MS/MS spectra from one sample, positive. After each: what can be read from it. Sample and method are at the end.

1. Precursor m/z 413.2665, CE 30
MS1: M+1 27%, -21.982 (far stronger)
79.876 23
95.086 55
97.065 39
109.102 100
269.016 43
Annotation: Probably MG 18:0;O, C21H42O5, as [M+K]+. Another ion of the same compound would help confirm this. tR 11.1 min.
Peaks:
95.086 C7H11+
97.065 C6H9O+
109.102 C8H13+

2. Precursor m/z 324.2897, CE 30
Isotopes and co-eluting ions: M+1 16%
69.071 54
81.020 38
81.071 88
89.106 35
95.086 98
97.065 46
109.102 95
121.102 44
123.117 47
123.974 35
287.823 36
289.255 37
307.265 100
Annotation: The ion is C20H38NO2+. tR 11.2 min.
Peaks:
69.071 C5H9+
81.071 C6H9+
95.086 C7H11+
97.065 C6H9O+
109.102 C8H13+
121.102 C9H13+
123.117 C9H15+

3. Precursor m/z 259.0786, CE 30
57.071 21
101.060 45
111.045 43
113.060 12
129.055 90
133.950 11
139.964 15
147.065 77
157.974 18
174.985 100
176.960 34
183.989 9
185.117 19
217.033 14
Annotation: Formula candidates: C9H16NaO7+, score 0.12. The spectrum may be mixed. tR 11.2 min.

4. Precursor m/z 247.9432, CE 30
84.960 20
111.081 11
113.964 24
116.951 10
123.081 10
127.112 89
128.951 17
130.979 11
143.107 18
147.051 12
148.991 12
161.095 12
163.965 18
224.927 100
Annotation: Probably not a sample metabolite as such: iron adduct ion, FeC6H8O5S+. tR 11.3 min.

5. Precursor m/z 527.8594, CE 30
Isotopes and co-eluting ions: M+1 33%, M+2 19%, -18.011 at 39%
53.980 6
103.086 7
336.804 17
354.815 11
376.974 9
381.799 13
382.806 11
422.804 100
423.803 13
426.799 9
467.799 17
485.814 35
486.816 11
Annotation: Reads as inorganic or metal-containing ion. tR 11.3 min.

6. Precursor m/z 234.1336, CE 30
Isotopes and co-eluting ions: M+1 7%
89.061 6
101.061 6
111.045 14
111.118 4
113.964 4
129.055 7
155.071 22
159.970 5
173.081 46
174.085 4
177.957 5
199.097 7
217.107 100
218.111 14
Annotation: [M+NH4]+ of C10H16O5, probably Lactone G (AA-DEG), O=C1CCCCC(=O)OCCOCCO1. tR 11.5 min.
Structure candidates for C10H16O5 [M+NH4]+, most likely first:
0.82 Lactone G (AA-DEG), O=C1CCCCC(=O)OCCOCCO1
0.18 something else
Peaks:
89.061 C4H9O2+ loss of C6H11NO3
101.061 C5H9O2+ loss of C5H11NO3
111.045 C6H7O2+ loss of C4H13NO3
111.118 C8H15+ loss of C2H5NO5
129.055 C6H9O3+ loss of C4H11NO2
155.071 C8H11O3+ loss of C2H9NO2
173.081 C8H13O4+ loss of C2H7NO
199.097 C10H15O4+ loss of H2O + NH3
217.107 C10H17O5+ loss of NH3

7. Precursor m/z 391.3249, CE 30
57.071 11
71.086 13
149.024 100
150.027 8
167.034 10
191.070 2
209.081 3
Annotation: The ion is C21H44NO5+. What was isolated is the M+1 isotope of that ion. The spectrum may be mixed. tR 11.5 min.

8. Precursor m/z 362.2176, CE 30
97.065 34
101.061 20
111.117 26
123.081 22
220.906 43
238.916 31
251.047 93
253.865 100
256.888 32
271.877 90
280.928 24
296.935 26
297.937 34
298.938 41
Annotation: No confident match or formula. The spectrum may be mixed. tR 11.6 min.

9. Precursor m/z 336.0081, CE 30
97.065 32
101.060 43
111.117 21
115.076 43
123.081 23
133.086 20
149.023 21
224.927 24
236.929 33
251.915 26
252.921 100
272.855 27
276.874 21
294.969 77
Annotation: Reads as metal adduct ion. The spectrum may be mixed. tR 11.7 min.

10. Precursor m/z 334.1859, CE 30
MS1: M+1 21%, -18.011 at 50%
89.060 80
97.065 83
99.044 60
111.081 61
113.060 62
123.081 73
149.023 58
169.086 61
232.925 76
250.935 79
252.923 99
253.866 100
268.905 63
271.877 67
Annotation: Best ion formula, uncertain: C15H28NO7+. This spectrum alone may not be enough to confirm it. tR 11.7 min.
Peaks:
89.060 C4H9O2+
97.065 C6H9O+
99.044 C5H7O2+
111.081 C7H11O+
113.060 C6H9O2+
123.081 C8H11O+
149.023 C8H5O3+ loss of C7H23NO4
169.086 C9H13O3+ loss of C6H15NO4

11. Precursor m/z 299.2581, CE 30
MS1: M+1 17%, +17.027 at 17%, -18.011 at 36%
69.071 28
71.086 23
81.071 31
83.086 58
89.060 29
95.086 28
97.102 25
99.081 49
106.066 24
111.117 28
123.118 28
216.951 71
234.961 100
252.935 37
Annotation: Best ion formula, uncertain: C18H35O3+. Some main peaks are unassigned, so the spectrum may be mixed. tR 11.8 min.

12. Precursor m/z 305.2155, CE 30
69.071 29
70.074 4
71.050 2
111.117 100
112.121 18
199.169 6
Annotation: Formula candidates: C16H33O3S+, score 0.14. The spectrum may be mixed. tR 11.9 min.

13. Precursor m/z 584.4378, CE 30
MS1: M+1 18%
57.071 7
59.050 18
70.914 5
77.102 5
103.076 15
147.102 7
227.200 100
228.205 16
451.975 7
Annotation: [M+NH4]+ of C29H58O10; probably CCCCCCCCCCCC(=O)OCCOCCOCCOCCOCCOCCOCCOCCOC or a near isomer. Class: Fatty Acyls. tR 11.9 min.
Structure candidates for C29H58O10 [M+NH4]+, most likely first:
0.72 CCCCCCCCCCCC(=O)OCCOCCOCCOCCOCCOCCOCCOCCOC
0.28 something else
Peaks:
57.071 C4H9+
59.050 C3H7O+
103.076 C5H11O2+
147.102 C7H15O3+
227.200 C14H27O2+

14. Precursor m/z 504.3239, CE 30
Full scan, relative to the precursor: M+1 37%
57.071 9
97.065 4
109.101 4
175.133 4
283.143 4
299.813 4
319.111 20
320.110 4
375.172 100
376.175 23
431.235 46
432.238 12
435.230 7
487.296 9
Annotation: Tentatively CC(C)(C)c1cc2c(c(C(C)(C)C)c1)OP(=O)(O)Oc1c(cc(C(C)(C)C)cc1C(C)(C)C)C2 (C29H43O4P, [M+NH4]+). tR 12.0 min.
Structure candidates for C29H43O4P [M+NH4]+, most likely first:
0.59 CC(C)(C)c1cc2c(c(C(C)(C)C)c1)OP(=O)(O)Oc1c(cc(C(C)(C)C)cc1C(C)(C)C)C2
0.41 something else
Peaks:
57.071 C4H9+
319.111 C17H20O4P+ loss of C12H27N
375.172 C21H28O4P+ loss of C8H19N
431.235 C25H36O4P+ loss of C4H11N

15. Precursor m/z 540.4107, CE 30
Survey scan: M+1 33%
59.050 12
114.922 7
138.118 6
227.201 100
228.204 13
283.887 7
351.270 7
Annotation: Formula candidates: C27H58NO9+, score 0.26. tR 12.2 min.

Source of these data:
Organism listed for the study: Reticulitermes speratus
MS platform: Q Exactive
Sample: isolate: KF_MT552; tissue: King food; organism: Reticulitermes speratus
Repository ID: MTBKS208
